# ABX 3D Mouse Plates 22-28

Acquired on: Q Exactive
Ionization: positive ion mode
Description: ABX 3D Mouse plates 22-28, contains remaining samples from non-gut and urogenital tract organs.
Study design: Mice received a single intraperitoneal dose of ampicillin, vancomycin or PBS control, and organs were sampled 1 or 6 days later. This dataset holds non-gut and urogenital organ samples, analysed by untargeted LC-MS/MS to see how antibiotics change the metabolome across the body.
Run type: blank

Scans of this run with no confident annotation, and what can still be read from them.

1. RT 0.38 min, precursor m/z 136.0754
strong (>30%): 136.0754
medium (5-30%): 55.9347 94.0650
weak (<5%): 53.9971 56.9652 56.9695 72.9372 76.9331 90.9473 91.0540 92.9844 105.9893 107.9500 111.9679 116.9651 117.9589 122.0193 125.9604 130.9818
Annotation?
Composition C8H10NO+; not identified further.

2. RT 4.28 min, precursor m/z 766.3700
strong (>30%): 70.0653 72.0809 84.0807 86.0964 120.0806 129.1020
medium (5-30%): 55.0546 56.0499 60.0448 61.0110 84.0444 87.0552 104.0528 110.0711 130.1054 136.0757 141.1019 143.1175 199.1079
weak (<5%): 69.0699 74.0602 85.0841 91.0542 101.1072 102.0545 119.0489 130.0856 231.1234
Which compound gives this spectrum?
Fragments with one fitting formula: 120.0806 C8H10N+, 87.0552 C3H7N2O+, 86.0964 C5H12N+, 84.0807 C5H10N+, 84.0444 C4H6NO+, 72.0809 C4H10N+, 70.0653 C4H8N+, 60.0448 C2H6NO+, 56.0499 C3H6N+, 55.0546 C4H7+. No confident formula. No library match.

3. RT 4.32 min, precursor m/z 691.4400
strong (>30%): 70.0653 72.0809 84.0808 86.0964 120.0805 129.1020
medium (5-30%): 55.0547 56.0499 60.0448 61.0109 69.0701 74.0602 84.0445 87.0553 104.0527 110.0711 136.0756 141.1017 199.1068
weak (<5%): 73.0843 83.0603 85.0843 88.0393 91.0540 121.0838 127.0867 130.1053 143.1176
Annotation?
Fragments with one fitting formula: 120.0805 C8H10N+, 87.0553 C3H7N2O+, 86.0964 C5H12N+, 84.0808 C5H10N+, 84.0445 C4H6NO+, 74.0602 C3H8NO+, 72.0809 C4H10N+, 70.0653 C4H8N+, 69.0701 C5H9+, 60.0448 C2H6NO+, 56.0499 C3H6N+, 55.0547 C4H7+. No confident formula. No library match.

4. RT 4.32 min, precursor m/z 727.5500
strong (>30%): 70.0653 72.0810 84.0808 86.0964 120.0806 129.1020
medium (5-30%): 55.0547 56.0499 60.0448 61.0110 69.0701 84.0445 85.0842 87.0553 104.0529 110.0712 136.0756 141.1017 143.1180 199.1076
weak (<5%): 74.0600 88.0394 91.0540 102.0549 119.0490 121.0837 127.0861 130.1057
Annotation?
Fragments with one fitting formula: 120.0806 C8H10N+, 87.0553 C3H7N2O+, 86.0964 C5H12N+, 84.0808 C5H10N+, 84.0445 C4H6NO+, 72.0810 C4H10N+, 70.0653 C4H8N+, 69.0701 C5H9+, 60.0448 C2H6NO+, 56.0499 C3H6N+, 55.0547 C4H7+. No confident formula. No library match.

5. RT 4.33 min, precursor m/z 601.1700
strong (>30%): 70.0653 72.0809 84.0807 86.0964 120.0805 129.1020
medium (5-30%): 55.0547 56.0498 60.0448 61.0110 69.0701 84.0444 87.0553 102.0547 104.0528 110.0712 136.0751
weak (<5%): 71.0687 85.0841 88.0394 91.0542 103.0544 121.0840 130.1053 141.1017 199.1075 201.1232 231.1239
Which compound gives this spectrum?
Fragments with one fitting formula: 120.0805 C8H10N+, 102.0547 C4H8NO2+, 87.0553 C3H7N2O+, 86.0964 C5H12N+, 84.0807 C5H10N+, 84.0444 C4H6NO+, 72.0809 C4H10N+, 70.0653 C4H8N+, 69.0701 C5H9+, 60.0448 C2H6NO+, 56.0498 C3H6N+, 55.0547 C4H7+. No confident formula. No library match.

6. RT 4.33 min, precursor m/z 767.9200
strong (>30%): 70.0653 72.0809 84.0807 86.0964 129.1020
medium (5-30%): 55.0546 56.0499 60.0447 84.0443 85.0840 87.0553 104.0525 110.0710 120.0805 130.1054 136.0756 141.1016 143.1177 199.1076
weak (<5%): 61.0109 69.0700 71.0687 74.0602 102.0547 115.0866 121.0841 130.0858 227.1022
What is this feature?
Fragments with one fitting formula: 120.0805 C8H10N+, 110.0710 C5H8N3+, 87.0553 C3H7N2O+, 86.0964 C5H12N+, 84.0807 C5H10N+, 84.0443 C4H6NO+, 72.0809 C4H10N+, 70.0653 C4H8N+, 60.0447 C2H6NO+, 56.0499 C3H6N+, 55.0546 C4H7+. No confident formula. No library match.

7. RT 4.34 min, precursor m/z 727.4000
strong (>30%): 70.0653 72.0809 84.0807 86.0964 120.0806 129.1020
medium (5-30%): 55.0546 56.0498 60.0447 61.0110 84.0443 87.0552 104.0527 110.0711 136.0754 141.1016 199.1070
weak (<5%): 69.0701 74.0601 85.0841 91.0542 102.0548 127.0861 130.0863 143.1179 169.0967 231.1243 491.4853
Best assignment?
Fragments with one fitting formula: 120.0806 C8H10N+, 110.0711 C5H8N3+, 87.0552 C3H7N2O+, 86.0964 C5H12N+, 84.0807 C5H10N+, 84.0443 C4H6NO+, 72.0809 C4H10N+, 70.0653 C4H8N+, 60.0447 C2H6NO+, 56.0498 C3H6N+, 55.0546 C4H7+. No confident formula. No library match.

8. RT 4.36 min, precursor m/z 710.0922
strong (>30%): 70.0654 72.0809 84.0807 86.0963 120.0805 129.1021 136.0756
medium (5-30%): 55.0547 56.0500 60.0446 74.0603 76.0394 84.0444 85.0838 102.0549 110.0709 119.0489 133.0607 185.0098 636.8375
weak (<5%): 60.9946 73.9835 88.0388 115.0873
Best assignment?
Fragments with one fitting formula: 120.0805 C8H10N+, 110.0709 C5H8N3+, 102.0549 C4H8NO2+, 86.0963 C5H12N+, 84.0807 C5H10N+, 84.0444 C4H6NO+, 76.0394 C2H6NO2+, 74.0603 C3H8NO+, 72.0809 C4H10N+, 70.0654 C4H8N+, 60.0446 C2H6NO+, 56.0500 C3H6N+, 55.0547 C4H7+. No confident formula. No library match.
